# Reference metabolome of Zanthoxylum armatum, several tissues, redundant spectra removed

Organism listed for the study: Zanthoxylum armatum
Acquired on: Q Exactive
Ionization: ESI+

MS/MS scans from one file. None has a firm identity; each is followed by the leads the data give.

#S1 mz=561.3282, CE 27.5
strong (>30%): 86.097 [C5H12N+] 72.082 [C4H10N+] 392.218 [C20H30N3O5+] 142.123 [C8H16NO+]
medium (5-30%): 248.128 [C14H18NO3+] 281.186 [C15H25N2O3+] 202.123 [C13H16NO+] 561.329 [precursor] 189.091 [C12H13O2+] 231.102 [C14H15O3+] 265.155 [C14H21N2O3+] 84.081 [C5H10N+] 347.196 55.055 [C4H7+]
What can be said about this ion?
Best ion formula, uncertain: C29H45N4O7+. Confidence 0.57.

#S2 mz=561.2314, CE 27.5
strong (>30%): 561.231 [precursor] 289.053 [C9H14NaO9+]
medium (5-30%): 399.108 287.037 [C9H12NaO9+] 517.243 [C26H38NaO9+ (CO2 lost)] 313.034 245.064 [C8H14NaO7+]
weak (<5%): 355.080 [C17H16NaO7+] 97.065 [C6H9O+] 169.048 [C6H10NaO4+] 127.000 [C3H4NaO4+] 243.047 [C8H12NaO7+] 301.034 [C15H9O7+] 85.029 [C4H5O2+]
Best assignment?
Best ion formula, uncertain: C27H38NaO11+. Confidence 0.83.

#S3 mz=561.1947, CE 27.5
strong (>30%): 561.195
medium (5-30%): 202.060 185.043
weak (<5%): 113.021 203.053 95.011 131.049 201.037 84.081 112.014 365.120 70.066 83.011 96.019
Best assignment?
Fragments with one fitting formula: 84.081 C5H10N+, 70.066 C4H8N+.

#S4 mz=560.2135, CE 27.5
strong (>30%): 252.123 [C13H18NO4+] 147.044 [C9H7O2+]
medium (5-30%): 119.050 [C8H7O+] 206.118 [C12H16NO2+] 137.060 [C8H9O2+] 560.213 [precursor] 91.055 [C7H7+] 161.060 [C10H9O2+] 88.040 175.076 [C11H11O2+]
weak (<5%): 121.029 [C7H5O2+] 177.091 [C11H13O2+] 203.071 [C12H11O3+]
Identity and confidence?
Best ion formula, uncertain: C28H34NO11+. Confidence 0.57.

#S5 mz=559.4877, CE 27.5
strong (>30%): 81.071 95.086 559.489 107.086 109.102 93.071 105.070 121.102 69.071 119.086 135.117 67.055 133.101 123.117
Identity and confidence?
Fragments with one fitting formula: 135.117 C10H15+, 133.101 C10H13+, 123.117 C9H15+, 121.102 C9H13+, 119.086 C9H11+, 109.102 C8H13+, 107.086 C8H11+, 105.070 C8H9+, 95.086 C7H11+, 93.071 C7H9+.

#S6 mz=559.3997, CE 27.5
strong (>30%): 67.055 [C5H7+] 93.071 [C7H9+] 281.175 [C16H25O4+] 79.055 [C6H7+] 81.071 [C6H9+] 541.390 [C34H53O5+ (H2O lost)] 95.086 [C7H11+] 91.055 [C7H7+] 105.070 [C8H9+] 171.117 [C13H15+] 147.117 [C11H15+] 107.086 [C8H11+] 335.258 119.086 [C9H11+]
Which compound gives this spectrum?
Best ion formula, uncertain: C34H55O6+. Confidence 0.81.

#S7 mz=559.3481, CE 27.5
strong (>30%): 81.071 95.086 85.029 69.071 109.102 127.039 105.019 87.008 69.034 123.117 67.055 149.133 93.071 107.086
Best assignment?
Formula candidates: C29H51O10+ (score 0.73, explains 85%). If right, neutral C29H50O10, [M+H]+. Under C29H51O10+: fragments: 149.133 C11H17+, 127.039 C6H7O3+, 123.117 C9H15+, 109.102 C8H13+, 107.086 C8H11+, 105.019 C3H5O4+, 95.086 C7H11+, 93.071 C7H9+, 87.008 C3H3O3+, 85.029 C4H5O2+, 81.071 C6H9+, 69.071 C5H9+, 69.034 C4H5O+, 67.055 C5H7+.

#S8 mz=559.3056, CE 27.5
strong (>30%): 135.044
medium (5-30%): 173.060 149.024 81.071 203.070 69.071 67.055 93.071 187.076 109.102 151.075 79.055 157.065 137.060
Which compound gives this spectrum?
Formula candidates: C35H43O6+ (score 0.85, explains 90%). Under C35H43O6+: main product ions: 203.070 C12H11O3+, 187.076 C12H11O2+, 173.060 C11H9O2+, 157.065 C11H9O+, 151.075 C9H11O2+, 149.024 C8H5O3+, 137.060 C8H9O2+, 135.044 C8H7O2+, 109.102 C8H13+, 93.071 C7H9+, 81.071 C6H9+, 79.055 C6H7+, 69.071 C5H9+, 67.055 C5H7+.

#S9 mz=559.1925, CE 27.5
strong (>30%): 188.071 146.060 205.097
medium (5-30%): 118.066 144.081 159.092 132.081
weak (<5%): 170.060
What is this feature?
Fragments with one fitting formula: 159.092 C10H11N2+, 144.081 C10H10N+, 132.081 C9H10N+, 118.066 C8H8N+. Formula candidates: C27H31N2O11+ (score 0.42, explains 100%).

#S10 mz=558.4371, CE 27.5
strong (>30%): 523.400 [C31H55O6+ (H2O + NH3 lost)] 313.274 [C19H37O3+] 211.133 [C12H19O3+] 81.034 [C5H5O+] 285.170 [C15H25O5+] 193.123 [C12H17O2+]
medium (5-30%): 57.071 [C4H9+] 81.071 [C6H9+] 83.086 [C6H11+] 71.086 [C5H11+] 67.055 [C5H7+] 95.086 [C7H11+] 85.029 [C4H5O2+] 95.050 [C6H7O+]
What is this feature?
Best ion formula, uncertain: C31H60NO7+.

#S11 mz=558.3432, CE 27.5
strong (>30%): 137.060 [C8H9O2+] 189.091 [C12H13O2+] 187.076 [C12H11O2+] 341.139 [C20H21O5+]
medium (5-30%): 175.076 [C11H11O2+] 311.128 [C19H19O4+] 157.065 [C11H9O+] 323.127 129.070 [C10H9+] 217.086 [C13H13O3+] 131.050 [C9H7O+] 153.055 [C8H9O3+] 163.076 [C10H11O2+] 291.102 [C19H15O3+]
Which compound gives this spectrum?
Best ion formula, uncertain: C32H48NO7+. Confidence 0.83.

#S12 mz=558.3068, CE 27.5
strong (>30%): 137.060 [C8H9O2+] 93.070 [C7H9+] 135.117 [C10H15+] 151.076 [C9H11O2+] 189.091 [C12H13O2+] 175.076 [C11H11O2+] 107.086 [C8H11+] 201.091 [C13H13O2+] 91.055 [C7H7+] 174.068 [C11H10O2+•] 187.075 [C12H11O2+] 95.086 [C7H11+]
medium (5-30%): 337.145 [C21H21O4+] 105.070 [C8H9+]
Which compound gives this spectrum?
Best ion formula, uncertain: C31H44NO8+. Confidence 0.83.

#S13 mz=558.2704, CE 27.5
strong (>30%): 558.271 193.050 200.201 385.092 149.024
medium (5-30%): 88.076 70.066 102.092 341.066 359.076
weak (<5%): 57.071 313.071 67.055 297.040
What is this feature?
Formula candidates: C30H40NO9+ (score 0.79, explains 82%). Under C30H40NO9+: fragment formulas: 385.092 C20H17O8+, 359.076 C18H15O8+, 341.066 C18H13O7+, 313.071 C17H13O6+, 297.040 C16H9O6+, 200.201 C12H26NO+, 193.050 C10H9O4+, 149.024 C8H5O3+, 67.055 C5H7+, 57.071 C4H9+.

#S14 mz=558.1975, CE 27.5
strong (>30%): 236.107 [C16H14NO+] 278.118 [C18H16NO2+] 219.081 [C16H11O+] 310.144 [C19H20NO3+] 191.086 [C15H11+]
medium (5-30%): 218.097 [C16H12N+] 251.107 [C17H15O2+] 296.128 [C18H18NO3+] 207.081 [C15H11O+] 219.104
weak (<5%): 85.029 [C4H5O2+] 234.092 [C16H12NO+] 127.039 [C6H7O3+]
Which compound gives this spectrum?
C28H32NO11+; most likely C28H31NO11 as [M+H]+. No structure assigned. Confidence 0.80.

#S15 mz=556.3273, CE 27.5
strong (>30%): 175.076 [C11H11O2+] 137.060 [C8H9O2+] 135.117 [C10H15+] 93.070 [C7H9+] 187.075 [C12H11O2+] 107.086 [C8H11+] 235.097 [C13H15O4+]
medium (5-30%): 205.087 [C12H13O3+] 91.055 [C7H7+] 70.066 [C4H8N+] 217.086 [C13H13O3+] 189.091 [C12H13O2+] 129.070 [C10H9+] 143.049 [C10H7O+]
What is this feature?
Best ion formula, uncertain: C32H46NO7+. Confidence 0.80.

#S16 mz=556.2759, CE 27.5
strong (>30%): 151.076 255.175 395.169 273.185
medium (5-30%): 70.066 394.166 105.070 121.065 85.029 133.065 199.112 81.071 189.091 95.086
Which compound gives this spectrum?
Fragments with one fitting formula: 121.065 C8H9O+, 105.070 C8H9+, 95.086 C7H11+, 85.029 C4H5O2+.

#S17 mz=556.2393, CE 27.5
strong (>30%): 137.060 [C8H9O2+] 119.049 [C8H7O+] 163.075 [C10H11O2+] 131.049 [C9H7O+] 91.055 [C7H7+] 179.070 [C10H11O3+] 161.060 [C10H9O2+] 175.075 [C11H11O2+]
medium (5-30%): 151.076 [C9H11O2+] 103.055 [C8H7+] 147.044 [C9H7O2+] 309.112 311.128 187.076 [C12H11O2+]
Best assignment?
Tentatively COc1cc(C(OC2OC(CO)C(O)C(O)C2O)C(CO)Oc2ccc(C=CCO)cc2OC)ccc1O or a related isomer (C26H34O12, [M+NH4]+). Confidence 0.53.
Structure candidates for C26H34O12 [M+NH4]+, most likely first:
Citrusin A, COc1cc(C=CCO)ccc1OC(CO)C(O)c1ccc(OC2OC(CO)C(O)C(O)C2O)c(OC)c1 0.30
COc1ccc(C(OC2OC(CO)C(O)C(O)C2O)C(CO)Oc2ccc(C=CCO)cc2OC)cc1O 0.13
COc1cc(C(OC2OC(CO)C(O)C(O)C2O)C(CO)Oc2ccc(C=CCO)cc2OC)ccc1O 0.11
COc1cc(C(O)C(CO)Oc2ccc(C=CCOC3OC(CO)C(O)C(O)C3O)cc2OC)ccc1O 0.07
COc1cc(C(O)C(COC2OC(CO)C(O)C(O)C2O)Oc2ccc(C=CCO)cc2OC)ccc1O 0.07
other 0.32

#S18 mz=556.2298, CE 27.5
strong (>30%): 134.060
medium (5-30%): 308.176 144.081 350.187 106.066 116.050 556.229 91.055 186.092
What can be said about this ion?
Formula candidates: C28H34N3O9+ (score 0.60, explains 100%). If right, neutral C28H33N3O9, [M+H]+. Under C28H34N3O9+: main product ions: 350.187 C21H24N3O2+, 308.176 C19H22N3O+, 186.092 C12H12NO+, 144.081 C10H10N+, 134.060 C8H8NO+, 116.050 C8H6N+, 106.066 C7H8N+, 91.055 C7H7+.

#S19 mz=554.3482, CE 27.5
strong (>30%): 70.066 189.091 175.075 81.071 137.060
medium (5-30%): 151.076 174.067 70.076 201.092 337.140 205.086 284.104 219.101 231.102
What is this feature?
Fragments with one fitting formula: 81.071 C6H9+.

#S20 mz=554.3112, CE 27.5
strong (>30%): 173.060 [C11H9O2+] 135.044 [C8H7O2+] 175.076 [C11H11O2+] 203.071 [C12H11O3+] 233.081 [C13H13O4+] 137.060 [C8H9O2+] 187.076 [C12H11O2+]
medium (5-30%): 107.086 [C8H11+] 143.049 [C10H7O+] 91.055 [C7H7+] 95.086 [C7H11+] 448.054 204.205 304.333
Annotation?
Best ion formula, uncertain: C32H44NO7+. Confidence 0.76.

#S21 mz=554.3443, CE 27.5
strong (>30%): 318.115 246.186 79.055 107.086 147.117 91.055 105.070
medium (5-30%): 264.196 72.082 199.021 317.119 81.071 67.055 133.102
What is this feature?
Fragments with one fitting formula: 147.117 C11H15+, 133.102 C10H13+, 107.086 C8H11+, 105.070 C8H9+, 91.055 C7H7+, 81.071 C6H9+.

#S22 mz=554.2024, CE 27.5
strong (>30%): 107.050 [C7H7O+]
medium (5-30%): 189.091 [C12H13O2+] 151.076 [C9H11O2+] 231.102 [C14H15O3+] 203.107 [C13H15O2+] 249.113 [C14H17O4+] 355.118 [C20H19O6+]
What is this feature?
Best ion formula, uncertain: C29H32NO10+. Confidence 0.78.

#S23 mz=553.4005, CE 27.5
strong (>30%): 246.186 [C16H24NO+] 79.055 [C6H7+] 107.086 [C8H11+]
medium (5-30%): 91.055 [C7H7+] 105.070 [C8H9+] 72.082 [C4H10N+] 248.202 [C16H26NO+] 133.101 [C10H13+] 139.100 147.117 [C11H15+] 81.071 [C6H9+] 175.111 [C12H15O+] 95.050 [C6H7O+] 93.070 [C7H9+]
Which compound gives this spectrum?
Best ion formula, uncertain: C34H53N2O4+. Confidence 0.57.

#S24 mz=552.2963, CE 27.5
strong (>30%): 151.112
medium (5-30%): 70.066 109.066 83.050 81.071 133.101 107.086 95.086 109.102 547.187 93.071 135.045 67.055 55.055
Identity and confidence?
Fragments with one fitting formula: 151.112 C10H15O+, 133.101 C10H13+, 109.066 C7H9O+, 107.086 C8H11+, 83.050 C5H7O+, 81.071 C6H9+. Formula candidates: C32H42NO7+ (score 0.41, explains 50%).

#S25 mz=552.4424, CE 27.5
strong (>30%): 135.117 [C10H15+] 93.071 [C7H9+] 107.086 [C8H11+]
medium (5-30%): 69.071 [C5H9+] 81.071 [C6H9+] 95.086 [C7H11+] 131.049 [C9H7O+] 107.050 [C7H7O+] 67.055 [C5H7+] 91.055 [C7H7+] 157.065 [C11H9O+] 55.055 [C4H7+] 109.102 [C8H13+] 79.055 [C6H7+]
Annotation?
Best ion formula, uncertain: C36H58NO3+. Confidence 0.57.

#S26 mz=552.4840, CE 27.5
strong (>30%): 89.060 133.086 57.071 [C4H9+] 71.086 [C5H11+]
medium (5-30%): 535.457 [C30H63O7+ (NH3 lost)] 283.176 [C12H27O7+] 177.113 85.102 [C6H13+] 341.342 97.102 [C7H13+] 69.071 [C5H9+] 83.086 [C6H11+]
weak (<5%): 111.117 [C8H15+] 55.055 [C4H7+]
Identity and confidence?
Tentatively CCCCCCCCCCCCCCCCCCOCCOCCOCCOCCOCCOCCO or a related isomer (C30H62O7, [M+NH4]+). Class: Organooxygen compounds. Confidence 0.66.
Structure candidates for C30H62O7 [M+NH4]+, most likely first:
CCCCCCCCCCCCCCCCCCOCCOCCOCCOCCOCCOCCO 0.66
other 0.34

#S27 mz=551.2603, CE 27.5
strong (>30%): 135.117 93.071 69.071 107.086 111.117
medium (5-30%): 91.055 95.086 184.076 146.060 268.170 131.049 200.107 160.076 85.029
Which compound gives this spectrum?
Fragments with one fitting formula: 135.117 C10H15+, 111.117 C8H15+, 107.086 C8H11+, 95.086 C7H11+, 93.071 C7H9+, 91.055 C7H7+, 85.029 C4H5O2+.

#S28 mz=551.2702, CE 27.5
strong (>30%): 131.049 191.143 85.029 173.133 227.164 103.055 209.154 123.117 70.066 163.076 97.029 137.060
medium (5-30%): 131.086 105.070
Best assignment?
Precursor loses C12H20O10 to 227.164. Fragments with one fitting formula: 173.133 C13H17+, 131.086 C10H11+, 123.117 C9H15+, 105.070 C8H9+, 103.055 C8H7+, 97.029 C5H5O2+, 85.029 C4H5O2+.

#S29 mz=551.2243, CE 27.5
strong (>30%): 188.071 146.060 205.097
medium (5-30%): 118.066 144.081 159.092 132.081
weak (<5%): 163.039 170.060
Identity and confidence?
Formula candidates: C26H35N2O11+ (score 0.54, explains 96%). Under C26H35N2O11+: main product ions: 205.097 C11H13N2O2+, 188.071 C11H10NO2+, 170.060 C11H8NO+, 163.039 C9H7O3+, 159.092 C10H11N2+, 146.060 C9H8NO+, 144.081 C10H10N+, 132.081 C9H10N+, 118.066 C8H8N+.
